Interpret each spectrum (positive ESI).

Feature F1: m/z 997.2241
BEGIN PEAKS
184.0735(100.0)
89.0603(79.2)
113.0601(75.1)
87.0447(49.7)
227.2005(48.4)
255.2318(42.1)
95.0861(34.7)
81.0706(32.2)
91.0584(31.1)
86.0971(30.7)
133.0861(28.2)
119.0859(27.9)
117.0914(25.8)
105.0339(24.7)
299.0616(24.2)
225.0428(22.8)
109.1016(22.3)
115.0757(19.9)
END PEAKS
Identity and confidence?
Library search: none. No confident formula. Small ions: 89.0603 C4H9O2+, 87.0447 C4H7O2+, 86.0971 C5H12N+, 81.0706 C6H9+. Often a marker: 89.0603 (polyethylene glycol unit); isomers are possible. RT = 51.9 min

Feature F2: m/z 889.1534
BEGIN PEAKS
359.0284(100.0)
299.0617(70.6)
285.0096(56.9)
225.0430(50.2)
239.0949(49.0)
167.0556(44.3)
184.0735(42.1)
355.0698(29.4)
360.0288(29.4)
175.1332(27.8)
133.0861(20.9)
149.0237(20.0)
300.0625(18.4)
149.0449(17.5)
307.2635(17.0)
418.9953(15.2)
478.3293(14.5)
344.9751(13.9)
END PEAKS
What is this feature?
Likely siloxane background ion. Estimated probability 0.95. RT = 51.9 min

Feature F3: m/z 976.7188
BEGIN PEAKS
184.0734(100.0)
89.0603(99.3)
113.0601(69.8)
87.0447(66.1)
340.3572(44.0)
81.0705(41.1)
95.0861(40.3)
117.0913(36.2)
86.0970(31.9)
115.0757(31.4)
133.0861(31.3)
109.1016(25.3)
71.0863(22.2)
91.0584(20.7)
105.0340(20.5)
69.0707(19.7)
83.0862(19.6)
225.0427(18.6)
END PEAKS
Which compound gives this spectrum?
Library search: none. No confident formula. Small ions: 89.0603 C4H9O2+, 87.0447 C4H7O2+, 86.0970 C5H12N+, 83.0862 C6H11+, 81.0705 C6H9+, 71.0863 C5H11+, 69.0707 C5H9+. Often a marker: 89.0603 (polyethylene glycol unit); isomers are possible. RT = 51.9 min

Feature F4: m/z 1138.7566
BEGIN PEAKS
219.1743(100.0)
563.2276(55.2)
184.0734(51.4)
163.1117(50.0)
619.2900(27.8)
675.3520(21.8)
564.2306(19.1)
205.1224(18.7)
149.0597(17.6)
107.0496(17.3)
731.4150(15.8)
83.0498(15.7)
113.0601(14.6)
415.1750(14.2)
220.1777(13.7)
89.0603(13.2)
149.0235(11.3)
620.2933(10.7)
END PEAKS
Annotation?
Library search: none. No confident formula. Small ions: 89.0603 C4H9O2+. RT = 51.9 min

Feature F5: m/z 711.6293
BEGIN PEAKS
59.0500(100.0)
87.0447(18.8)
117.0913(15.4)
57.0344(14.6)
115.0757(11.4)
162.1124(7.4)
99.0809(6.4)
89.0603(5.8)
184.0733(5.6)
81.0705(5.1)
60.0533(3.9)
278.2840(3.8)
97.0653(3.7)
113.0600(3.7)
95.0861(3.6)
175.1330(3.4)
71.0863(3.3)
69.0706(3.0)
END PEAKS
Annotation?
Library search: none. Ranked ion formulas (unconfirmed): C47H83O4+ (88% of fragment height). Small ions: 89.0603 C4H9O2+, 87.0447 C4H7O2+, 81.0705 C6H9+, 59.0500 C3H7O+, 57.0344 C3H5O+. RT = 51.9 min

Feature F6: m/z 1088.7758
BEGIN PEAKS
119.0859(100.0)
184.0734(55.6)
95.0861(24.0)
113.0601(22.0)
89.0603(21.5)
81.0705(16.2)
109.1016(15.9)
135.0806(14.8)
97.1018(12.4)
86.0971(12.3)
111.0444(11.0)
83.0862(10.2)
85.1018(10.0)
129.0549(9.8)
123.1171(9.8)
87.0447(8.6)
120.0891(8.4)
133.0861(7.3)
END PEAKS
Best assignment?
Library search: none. No confident formula. Small ions: 97.1018 C7H13+, 89.0603 C4H9O2+, 87.0447 C4H7O2+, 86.0971 C5H12N+, 85.1018 C6H13+, 83.0862 C6H11+, 81.0705 C6H9+. Often a marker: 89.0603 (polyethylene glycol unit); isomers are possible. RT = 51.9 min

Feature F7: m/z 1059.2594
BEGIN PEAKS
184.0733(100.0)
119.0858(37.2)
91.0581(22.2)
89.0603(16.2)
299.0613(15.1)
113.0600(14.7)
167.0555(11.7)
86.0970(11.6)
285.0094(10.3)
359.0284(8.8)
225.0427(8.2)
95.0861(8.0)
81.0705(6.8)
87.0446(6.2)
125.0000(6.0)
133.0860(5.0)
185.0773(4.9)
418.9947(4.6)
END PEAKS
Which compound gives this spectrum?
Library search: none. No confident formula. Small ions: 89.0603 C4H9O2+, 87.0446 C4H7O2+, 86.0970 C5H12N+, 81.0705 C6H9+. Often a marker: 89.0603 (polyethylene glycol unit); isomers are possible. RT = 52.0 min

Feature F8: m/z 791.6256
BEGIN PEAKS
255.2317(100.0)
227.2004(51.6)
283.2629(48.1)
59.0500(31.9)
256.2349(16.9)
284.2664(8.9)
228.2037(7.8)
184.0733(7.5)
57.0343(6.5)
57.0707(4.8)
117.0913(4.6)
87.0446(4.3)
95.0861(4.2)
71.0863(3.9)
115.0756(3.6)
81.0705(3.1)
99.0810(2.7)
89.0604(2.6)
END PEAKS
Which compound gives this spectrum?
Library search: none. No confident formula. Small ions: 59.0500 C3H7O+, 57.0343 C3H5O+. RT = 52.0 min

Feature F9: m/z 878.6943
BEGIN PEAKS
227.2005(100.0) [C14H27O2+]
309.2786(52.2) [C20H37O2+]
87.0447(21.4) [C4H7O2+]
89.0603(19.5)
117.0913(14.0) [C6H13O2+]
228.2038(14.0)
255.2317(13.5) [C16H31O2+]
283.2630(13.0) [C18H35O2+]
81.0705(12.2) [C6H9+]
95.0861(12.1) [C7H11+]
113.0601(12.0) [C6H9O2+]
310.2817(11.9)
115.0757(11.8) [C6H11O2+]
184.0734(11.7)
91.0582(9.9)
86.0971(8.1)
149.0235(8.0)
109.1016(7.9) [C8H13+]
END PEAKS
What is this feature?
C48H96NO12+; most likely C48H92O12 as [M+NH4]+. No structure assigned. Estimated probability 0.80. RT = 52.0 min.
Chance of each structure for C48H92O12 [M+NH4]+: 0.21 CCCCCCCCC=CCCCCCCCC(=O)OCCOCCOCCOCCOCCOCCOCCOCCOCCOC(=O)CCCCCCCCCCC (in silico) | 0.79 other

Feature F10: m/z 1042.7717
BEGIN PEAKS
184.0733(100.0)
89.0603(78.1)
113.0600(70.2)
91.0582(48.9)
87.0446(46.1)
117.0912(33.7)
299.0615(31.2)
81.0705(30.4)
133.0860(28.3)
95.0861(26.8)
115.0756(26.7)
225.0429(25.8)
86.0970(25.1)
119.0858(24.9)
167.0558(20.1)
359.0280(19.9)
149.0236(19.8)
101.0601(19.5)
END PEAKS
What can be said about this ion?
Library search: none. No confident formula. Small ions: 89.0603 C4H9O2+, 87.0446 C4H7O2+, 86.0970 C5H12N+, 81.0705 C6H9+. Often a marker: 89.0603 (polyethylene glycol unit); isomers are possible. RT = 52.0 min

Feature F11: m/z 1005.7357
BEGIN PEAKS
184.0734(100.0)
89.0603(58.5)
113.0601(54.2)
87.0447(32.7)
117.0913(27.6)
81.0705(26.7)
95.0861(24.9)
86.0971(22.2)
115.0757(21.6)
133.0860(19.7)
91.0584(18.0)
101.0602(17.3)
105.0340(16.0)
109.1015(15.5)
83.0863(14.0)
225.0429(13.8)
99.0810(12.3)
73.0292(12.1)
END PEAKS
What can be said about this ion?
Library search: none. No confident formula. Small ions: 89.0603 C4H9O2+, 87.0447 C4H7O2+, 86.0971 C5H12N+, 83.0863 C6H11+, 81.0705 C6H9+, 73.0292 C3H5O2+. Often a marker: 89.0603 (polyethylene glycol unit); isomers are possible. RT = 52.0 min

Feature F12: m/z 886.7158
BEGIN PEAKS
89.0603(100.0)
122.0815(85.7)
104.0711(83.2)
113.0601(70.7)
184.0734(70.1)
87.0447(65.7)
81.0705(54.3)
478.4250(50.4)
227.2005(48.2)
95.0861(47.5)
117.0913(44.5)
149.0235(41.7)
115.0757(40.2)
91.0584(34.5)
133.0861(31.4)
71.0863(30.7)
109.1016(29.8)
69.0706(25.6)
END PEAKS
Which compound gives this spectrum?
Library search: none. No confident formula. Small ions: 122.0815 C4H12NO3+, 104.0711 C4H10NO2+, 89.0603 C4H9O2+, 87.0447 C4H7O2+, 81.0705 C6H9+, 71.0863 C5H11+, 69.0706 C5H9+. Often a marker: 89.0603 (polyethylene glycol unit); isomers are possible. RT = 52.0 min

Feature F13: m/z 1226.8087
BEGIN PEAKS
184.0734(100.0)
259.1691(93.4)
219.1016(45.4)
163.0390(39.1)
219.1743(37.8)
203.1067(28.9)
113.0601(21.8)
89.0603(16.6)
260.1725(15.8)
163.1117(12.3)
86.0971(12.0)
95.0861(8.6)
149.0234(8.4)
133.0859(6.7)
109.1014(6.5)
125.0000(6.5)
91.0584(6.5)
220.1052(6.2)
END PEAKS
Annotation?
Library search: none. No confident formula. Small ions: 89.0603 C4H9O2+, 86.0971 C5H12N+. Often a marker: 89.0603 (polyethylene glycol unit); isomers are possible. RT = 52.0 min

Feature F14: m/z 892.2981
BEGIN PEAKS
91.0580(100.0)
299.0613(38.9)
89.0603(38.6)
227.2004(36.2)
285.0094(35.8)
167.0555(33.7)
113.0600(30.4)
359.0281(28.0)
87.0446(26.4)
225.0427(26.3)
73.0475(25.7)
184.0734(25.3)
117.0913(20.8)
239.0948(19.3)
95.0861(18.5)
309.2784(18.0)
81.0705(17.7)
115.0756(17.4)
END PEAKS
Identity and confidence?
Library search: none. No confident formula. Small ions: 89.0603 C4H9O2+, 87.0446 C4H7O2+, 81.0705 C6H9+. Often a marker: 89.0603 (polyethylene glycol unit); isomers are possible. RT = 52.1 min

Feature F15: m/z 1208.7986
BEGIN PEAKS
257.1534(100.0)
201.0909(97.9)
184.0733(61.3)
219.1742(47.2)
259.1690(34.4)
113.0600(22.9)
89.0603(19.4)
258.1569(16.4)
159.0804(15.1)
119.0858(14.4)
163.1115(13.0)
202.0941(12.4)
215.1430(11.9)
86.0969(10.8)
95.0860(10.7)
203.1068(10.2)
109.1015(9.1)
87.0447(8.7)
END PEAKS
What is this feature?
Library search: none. No confident formula. Small ions: 89.0603 C4H9O2+, 87.0447 C4H7O2+, 86.0969 C5H12N+. Often a marker: 89.0603 (polyethylene glycol unit); isomers are possible. RT = 52.1 min

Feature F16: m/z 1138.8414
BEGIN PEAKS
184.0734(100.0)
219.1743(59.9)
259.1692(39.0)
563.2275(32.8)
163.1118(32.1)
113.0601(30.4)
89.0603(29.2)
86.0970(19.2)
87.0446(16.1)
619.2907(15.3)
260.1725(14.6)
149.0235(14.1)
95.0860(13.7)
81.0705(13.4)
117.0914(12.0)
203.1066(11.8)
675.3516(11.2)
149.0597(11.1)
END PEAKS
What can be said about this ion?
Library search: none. No confident formula. Small ions: 89.0603 C4H9O2+, 87.0446 C4H7O2+, 86.0970 C5H12N+, 81.0705 C6H9+. Often a marker: 89.0603 (polyethylene glycol unit); isomers are possible. RT = 52.1 min

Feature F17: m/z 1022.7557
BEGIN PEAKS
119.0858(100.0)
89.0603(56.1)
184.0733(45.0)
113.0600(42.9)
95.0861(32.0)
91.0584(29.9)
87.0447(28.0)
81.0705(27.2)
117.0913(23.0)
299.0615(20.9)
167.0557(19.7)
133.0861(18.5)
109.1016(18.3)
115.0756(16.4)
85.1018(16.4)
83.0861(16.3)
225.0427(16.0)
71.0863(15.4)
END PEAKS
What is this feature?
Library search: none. No confident formula. Small ions: 89.0603 C4H9O2+, 87.0447 C4H7O2+, 85.1018 C6H13+, 83.0861 C6H11+, 81.0705 C6H9+, 71.0863 C5H11+. Often a marker: 89.0603 (polyethylene glycol unit); isomers are possible. RT = 52.1 min

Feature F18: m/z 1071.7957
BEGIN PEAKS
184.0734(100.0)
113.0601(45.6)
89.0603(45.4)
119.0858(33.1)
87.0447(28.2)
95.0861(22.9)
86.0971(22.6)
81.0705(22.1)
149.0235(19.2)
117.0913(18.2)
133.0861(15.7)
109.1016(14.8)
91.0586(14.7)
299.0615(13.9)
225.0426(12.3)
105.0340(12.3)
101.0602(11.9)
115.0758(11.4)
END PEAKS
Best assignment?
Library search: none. No confident formula. Small ions: 89.0603 C4H9O2+, 87.0447 C4H7O2+, 86.0971 C5H12N+, 81.0705 C6H9+. Often a marker: 89.0603 (polyethylene glycol unit); isomers are possible. RT = 52.2 min

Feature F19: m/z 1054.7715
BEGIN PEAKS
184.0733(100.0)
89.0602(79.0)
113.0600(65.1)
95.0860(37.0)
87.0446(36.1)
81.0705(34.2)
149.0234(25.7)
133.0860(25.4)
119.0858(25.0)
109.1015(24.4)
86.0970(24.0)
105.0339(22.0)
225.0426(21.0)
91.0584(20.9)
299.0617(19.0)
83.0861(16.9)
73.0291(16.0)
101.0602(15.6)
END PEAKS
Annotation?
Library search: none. No confident formula. Small ions: 89.0602 C4H9O2+, 87.0446 C4H7O2+, 86.0970 C5H12N+, 83.0861 C6H11+, 81.0705 C6H9+, 73.0291 C3H5O2+. Often a marker: 89.0602 (polyethylene glycol unit); isomers are possible. RT = 52.2 min

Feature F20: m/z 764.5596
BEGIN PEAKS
184.0734(100.0) [C5H15NO4P+]
255.2318(65.5) [C16H31O2+]
117.0913(48.1) [C6H13O2+]
115.0757(42.6) [C6H11O2+]
149.0234(34.7)
175.1331(20.3) [C9H19O3+]
113.0601(12.7) [C6H9O2+]
256.2352(11.8)
157.1224(11.4) [C9H17O2+]
133.0861(9.6)
109.1016(7.9) [C8H13+]
108.0861(6.2)
233.1746(6.1) [C12H25O4+]
167.0339(5.6) [C8H7O4+]
307.2630(5.4) [C20H35O2+]
125.0001(5.2) [C2H6O4P+]
227.2003(5.1) [C14H27O2+]
185.0771(5.1)
END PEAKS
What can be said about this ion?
C44H79NO7P+; most likely C44H78NO7P as [M+H]+. No structure assigned. Class: Glycerophospholipids. Estimated probability 0.81. RT = 52.3 min

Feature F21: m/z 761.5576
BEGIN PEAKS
184.0735(100.0) [C5H15NO4P+]
227.2005(27.7) [C14H27O2+]
175.1331(14.4) [C9H19O3+]
299.0616(14.1)
355.0697(11.2)
285.0093(9.9)
359.0284(8.6)
185.0770(7.9)
255.2319(7.3) [C16H31O2+]
225.0428(6.0)
307.2632(5.8)
233.1748(5.7)
478.3294(5.1) [C24H49NO6P+]
300.0620(5.0)
228.2040(4.8)
157.1225(4.7) [C9H17O2+]
393.2976(4.6)
356.0703(4.6)
END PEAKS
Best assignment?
Tentatively the lipid SM 39:7;O2 (C44H77N2O6P, [M+H]+). Estimated probability 0.56. RT = 52.3 min

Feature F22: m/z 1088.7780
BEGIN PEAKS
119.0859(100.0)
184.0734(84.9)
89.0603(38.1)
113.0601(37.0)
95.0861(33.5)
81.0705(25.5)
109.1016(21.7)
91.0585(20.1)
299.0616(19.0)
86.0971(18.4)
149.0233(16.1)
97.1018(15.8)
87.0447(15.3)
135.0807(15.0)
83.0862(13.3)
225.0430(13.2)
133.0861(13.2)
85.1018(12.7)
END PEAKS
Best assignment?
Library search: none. No confident formula. Small ions: 97.1018 C7H13+, 89.0603 C4H9O2+, 87.0447 C4H7O2+, 86.0971 C5H12N+, 85.1018 C6H13+, 83.0862 C6H11+, 81.0705 C6H9+. Often a marker: 89.0603 (polyethylene glycol unit); isomers are possible. RT = 52.4 min

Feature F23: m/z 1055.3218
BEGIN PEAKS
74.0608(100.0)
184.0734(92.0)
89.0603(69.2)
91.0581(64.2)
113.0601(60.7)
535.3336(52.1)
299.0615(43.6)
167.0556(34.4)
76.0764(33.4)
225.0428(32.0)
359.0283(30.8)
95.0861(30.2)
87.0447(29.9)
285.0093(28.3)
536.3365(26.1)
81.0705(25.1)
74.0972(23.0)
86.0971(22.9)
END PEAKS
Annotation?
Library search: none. No confident formula. Small ions: 89.0603 C4H9O2+, 87.0447 C4H7O2+, 86.0971 C5H12N+, 81.0705 C6H9+, 76.0764 C3H10NO+, 74.0972 C4H12N+, 74.0608 C3H8NO+. Often a marker: 89.0603 (polyethylene glycol unit); isomers are possible. RT = 52.4 min

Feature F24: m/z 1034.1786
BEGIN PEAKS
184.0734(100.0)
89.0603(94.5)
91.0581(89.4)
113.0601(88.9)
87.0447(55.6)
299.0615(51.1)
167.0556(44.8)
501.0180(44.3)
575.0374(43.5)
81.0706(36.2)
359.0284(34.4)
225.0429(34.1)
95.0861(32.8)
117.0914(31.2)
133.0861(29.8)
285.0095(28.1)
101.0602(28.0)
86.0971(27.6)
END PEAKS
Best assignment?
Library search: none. No confident formula. Small ions: 89.0603 C4H9O2+, 87.0447 C4H7O2+, 86.0971 C5H12N+, 81.0706 C6H9+. Often a marker: 89.0603 (polyethylene glycol unit); isomers are possible. RT = 52.4 min

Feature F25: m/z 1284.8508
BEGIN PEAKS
259.1690(100.0)
184.0733(29.5)
203.1066(23.4)
219.1742(17.8)
260.1725(17.1)
219.1016(8.4)
113.0600(6.3) [C6H9O2+]
163.1116(6.1)
163.0389(5.9)
486.2247(4.4)
89.0603(3.7)
188.0829(3.7)
542.2871(3.3)
161.0960(3.1)
217.1588(2.9)
104.1074(2.6)
415.1759(2.6)
204.1104(2.6)
END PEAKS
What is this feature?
Best ion formula, uncertain: C64H115N11NaO14+. Estimated probability 0.56. RT = 52.5 min

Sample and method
Organism: Theonella swinhoei
Mass spectrometer: Q Exactive
Sample metadata: strain: yellow chemotype
Data set: Theonella swinhoei (yellow chemotype) and Entotheonella enriched cell fractions
